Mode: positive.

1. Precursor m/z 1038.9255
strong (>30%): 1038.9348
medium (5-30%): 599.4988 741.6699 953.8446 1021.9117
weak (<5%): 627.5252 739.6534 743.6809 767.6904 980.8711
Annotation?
Best ion formula, uncertain: C67H122NO6+. The selected precursor is its M+2 isotope peak. It comes off at 11.4 min.

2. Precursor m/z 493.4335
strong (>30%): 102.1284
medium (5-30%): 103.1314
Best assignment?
Fragments with one fitting formula: 102.1284 C6H16N+. Ranked ion formulas (unconfirmed): C30H57N2O3+, score 0.15. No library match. It comes off at 17.1 min.

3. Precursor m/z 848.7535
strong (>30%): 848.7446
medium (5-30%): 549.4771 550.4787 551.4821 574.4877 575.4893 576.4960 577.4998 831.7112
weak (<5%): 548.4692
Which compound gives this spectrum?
Best ion formula, uncertain: C53H100NO6+. The selected precursor is its M+2 isotope peak. It comes off at 9.9 min.

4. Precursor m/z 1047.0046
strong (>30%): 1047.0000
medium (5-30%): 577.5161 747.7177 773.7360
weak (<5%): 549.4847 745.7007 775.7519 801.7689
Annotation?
Ion C67H132NO6+, likely [M+NH4]+ of C67H128O6; structure open. Estimated probability 0.81. It comes off at 12.6 min.
Peaks:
- 577.5161 C37H69O4+
- 747.7177 C49H95O4+
- 773.7360 C51H97O4+
- 775.7519 C51H99O4+
- 801.7689 C53H101O4+
- 1047.0000 precursor

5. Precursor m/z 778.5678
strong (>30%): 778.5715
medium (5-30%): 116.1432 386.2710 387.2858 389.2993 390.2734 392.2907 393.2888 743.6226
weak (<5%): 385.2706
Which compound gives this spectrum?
Best ion formula, uncertain: C45H81NO7P+. It comes off at 10.7 min.

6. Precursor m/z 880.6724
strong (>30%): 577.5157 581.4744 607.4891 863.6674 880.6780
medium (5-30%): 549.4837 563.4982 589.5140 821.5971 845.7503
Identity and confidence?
Composition C49H96NNaO8P+; not identified further. This ion alone may not settle the call. It comes off at 9.4 min.

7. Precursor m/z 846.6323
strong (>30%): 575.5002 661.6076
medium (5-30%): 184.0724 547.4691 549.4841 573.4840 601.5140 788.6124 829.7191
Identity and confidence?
Best ion formula, uncertain: C50H89NO7P+. The call may need more than this one scan. Estimated probability 0.77. It comes off at 13.8 min.
Peaks:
- 184.0724 C5H15NO4P+
- 547.4691 C35H63O4+
- 549.4841 C35H65O4+
- 573.4840 C37H65O4+
- 575.5002 C37H67O4+

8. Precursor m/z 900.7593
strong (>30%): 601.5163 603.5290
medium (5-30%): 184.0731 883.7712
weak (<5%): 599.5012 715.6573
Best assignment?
Ion C56H102NO7+, likely [M+NH4]+ of C56H98O7; structure open. Class: Glycerolipids. Estimated probability 0.88. It comes off at 14.1 min.
Peaks:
- 601.5163 C39H69O4+

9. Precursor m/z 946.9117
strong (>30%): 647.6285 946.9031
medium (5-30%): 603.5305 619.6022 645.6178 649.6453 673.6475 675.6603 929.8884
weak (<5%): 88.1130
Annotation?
Losses from the precursor: NH3 to 929.8884. Formula: undetermined. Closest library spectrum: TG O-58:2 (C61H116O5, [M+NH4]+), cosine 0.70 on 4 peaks; too weak to name it. It comes off at 11.7 min.

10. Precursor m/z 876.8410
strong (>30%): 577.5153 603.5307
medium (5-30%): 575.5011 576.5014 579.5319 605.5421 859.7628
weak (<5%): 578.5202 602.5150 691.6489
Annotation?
Ion C56H110NO5+, likely [M+NH4]+ of C56H106O5; structure open. Class: Glycerolipids. Estimated probability 0.90. It comes off at 11.1 min.
Peaks:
- 577.5153 C37H69O4+
- 579.5319 C37H71O4+

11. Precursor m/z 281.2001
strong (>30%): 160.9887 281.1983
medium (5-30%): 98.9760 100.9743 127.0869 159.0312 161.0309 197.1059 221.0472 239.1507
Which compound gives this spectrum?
Formula: undetermined. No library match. It comes off at 14.5 min.

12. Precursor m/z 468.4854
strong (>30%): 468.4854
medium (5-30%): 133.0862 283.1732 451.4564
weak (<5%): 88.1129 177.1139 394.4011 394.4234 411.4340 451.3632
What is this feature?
Fragments with one fitting formula: 133.0862 C6H13O3+, 88.1129 C5H14N+. Commonly read as 133.0862 (polyethylene glycol unit), though other structures fit. Formula: undetermined. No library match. It comes off at 11.3 min.

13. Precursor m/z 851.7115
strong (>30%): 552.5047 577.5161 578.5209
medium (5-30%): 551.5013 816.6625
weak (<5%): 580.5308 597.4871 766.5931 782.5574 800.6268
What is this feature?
Best ion formula, uncertain: C53H96NaO6+. This ion alone may not settle the call. Estimated probability 0.50. It comes off at 15.1 min.

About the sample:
Source: Mus musculus
Health: control
Enos background: +/+
Genotype: db/m
Material: sciatic nerve
Project: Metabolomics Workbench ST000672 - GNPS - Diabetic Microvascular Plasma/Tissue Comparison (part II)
Keywords: Metabolomics Workbench, ST000672, MS analysis
MassIVE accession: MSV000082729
